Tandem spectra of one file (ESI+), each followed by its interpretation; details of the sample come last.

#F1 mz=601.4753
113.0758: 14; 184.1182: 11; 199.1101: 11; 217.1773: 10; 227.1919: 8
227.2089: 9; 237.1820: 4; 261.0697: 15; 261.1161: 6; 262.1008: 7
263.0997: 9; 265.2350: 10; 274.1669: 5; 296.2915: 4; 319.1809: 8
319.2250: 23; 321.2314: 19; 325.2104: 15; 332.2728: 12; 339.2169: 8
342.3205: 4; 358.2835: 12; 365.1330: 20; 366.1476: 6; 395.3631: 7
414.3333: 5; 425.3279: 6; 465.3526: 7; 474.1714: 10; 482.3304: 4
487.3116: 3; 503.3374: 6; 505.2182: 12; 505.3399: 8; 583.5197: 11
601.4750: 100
Best ion formula, uncertain: C36H66NaO5+. This ion alone may not settle the call. Eluted at 9.6 min.

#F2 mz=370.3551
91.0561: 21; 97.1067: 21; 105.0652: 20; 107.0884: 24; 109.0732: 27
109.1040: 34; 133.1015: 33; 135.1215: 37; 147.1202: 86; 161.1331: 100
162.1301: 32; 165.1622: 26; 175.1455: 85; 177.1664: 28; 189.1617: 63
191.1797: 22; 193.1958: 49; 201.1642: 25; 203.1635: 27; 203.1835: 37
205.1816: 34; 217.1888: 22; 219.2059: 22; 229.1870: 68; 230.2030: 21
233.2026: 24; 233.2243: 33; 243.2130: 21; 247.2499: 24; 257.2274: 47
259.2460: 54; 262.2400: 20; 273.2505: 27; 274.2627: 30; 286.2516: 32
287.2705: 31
Best ion formula, uncertain: C27H45+. The selected precursor is its M+1 isotope peak. Eluted at 9.6 min.

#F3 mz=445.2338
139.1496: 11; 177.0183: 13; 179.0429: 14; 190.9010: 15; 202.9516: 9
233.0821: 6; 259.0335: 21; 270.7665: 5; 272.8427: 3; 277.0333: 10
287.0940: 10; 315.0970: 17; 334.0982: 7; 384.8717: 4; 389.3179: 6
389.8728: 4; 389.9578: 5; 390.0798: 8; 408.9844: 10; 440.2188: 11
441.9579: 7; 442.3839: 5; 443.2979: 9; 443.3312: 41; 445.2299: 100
Best ion formula, uncertain: C20H39NaO7P+. This scan alone may not settle the call. Eluted at 9.9 min.

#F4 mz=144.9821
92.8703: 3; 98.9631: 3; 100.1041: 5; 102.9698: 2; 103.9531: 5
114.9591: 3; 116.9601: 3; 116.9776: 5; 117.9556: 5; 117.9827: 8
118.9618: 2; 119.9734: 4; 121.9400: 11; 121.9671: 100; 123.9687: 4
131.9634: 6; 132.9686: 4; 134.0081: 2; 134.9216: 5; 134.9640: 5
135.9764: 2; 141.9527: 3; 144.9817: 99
Likely inorganic or metal-containing ion. Eluted at 9.9 min.

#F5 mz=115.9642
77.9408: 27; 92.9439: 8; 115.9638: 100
Likely inorganic or metal-containing ion. This scan alone may not settle the call. Eluted at 10.0 min.

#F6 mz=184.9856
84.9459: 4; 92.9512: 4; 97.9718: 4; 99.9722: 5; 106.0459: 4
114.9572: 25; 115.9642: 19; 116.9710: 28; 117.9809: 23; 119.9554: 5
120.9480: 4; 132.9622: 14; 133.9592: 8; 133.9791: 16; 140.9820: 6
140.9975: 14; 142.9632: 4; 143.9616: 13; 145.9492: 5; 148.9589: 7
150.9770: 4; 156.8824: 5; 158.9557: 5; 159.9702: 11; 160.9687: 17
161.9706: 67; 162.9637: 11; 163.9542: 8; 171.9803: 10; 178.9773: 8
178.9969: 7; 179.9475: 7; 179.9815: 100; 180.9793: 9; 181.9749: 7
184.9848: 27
Likely inorganic or metal-containing ion. Eluted at 10.0 min.

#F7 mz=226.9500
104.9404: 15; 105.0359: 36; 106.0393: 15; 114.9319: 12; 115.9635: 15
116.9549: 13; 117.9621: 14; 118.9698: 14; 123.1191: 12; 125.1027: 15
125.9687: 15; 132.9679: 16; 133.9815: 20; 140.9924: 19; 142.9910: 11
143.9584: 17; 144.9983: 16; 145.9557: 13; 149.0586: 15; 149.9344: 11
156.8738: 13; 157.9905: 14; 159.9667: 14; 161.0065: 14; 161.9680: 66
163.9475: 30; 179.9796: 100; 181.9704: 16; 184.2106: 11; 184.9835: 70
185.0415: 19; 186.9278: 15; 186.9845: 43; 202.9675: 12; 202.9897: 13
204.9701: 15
Likely inorganic or metal-containing ion. This scan alone may not settle the call. Eluted at 10.0 min.

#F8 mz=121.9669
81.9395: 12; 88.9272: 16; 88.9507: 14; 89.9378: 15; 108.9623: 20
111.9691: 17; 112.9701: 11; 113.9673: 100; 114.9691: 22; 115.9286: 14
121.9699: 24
Likely inorganic or metal-containing ion. This scan alone may not settle the call. Eluted at 10.0 min.

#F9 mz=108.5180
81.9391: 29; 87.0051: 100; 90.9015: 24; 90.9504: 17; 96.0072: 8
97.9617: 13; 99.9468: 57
Likely inorganic or metal-containing ion. Eluted at 10.0 min.

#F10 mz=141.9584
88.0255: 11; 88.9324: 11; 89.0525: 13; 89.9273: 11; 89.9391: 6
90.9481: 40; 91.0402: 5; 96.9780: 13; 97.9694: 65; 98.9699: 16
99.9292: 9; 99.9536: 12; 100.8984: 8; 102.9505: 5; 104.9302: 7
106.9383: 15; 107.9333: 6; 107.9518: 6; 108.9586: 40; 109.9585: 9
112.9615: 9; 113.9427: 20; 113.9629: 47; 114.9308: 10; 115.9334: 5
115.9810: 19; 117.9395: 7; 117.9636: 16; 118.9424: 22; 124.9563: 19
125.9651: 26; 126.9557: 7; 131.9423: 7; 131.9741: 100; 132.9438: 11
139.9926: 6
Likely inorganic or metal-containing ion. This scan alone may not settle the call. Eluted at 10.0 min.

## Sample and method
Species: Homo sapiens
Instrument: maXis
Treatment: decomposition of donor body outdoors
Material: skin swab
Clinical group: deceased
Extract: 80% methanol
Method: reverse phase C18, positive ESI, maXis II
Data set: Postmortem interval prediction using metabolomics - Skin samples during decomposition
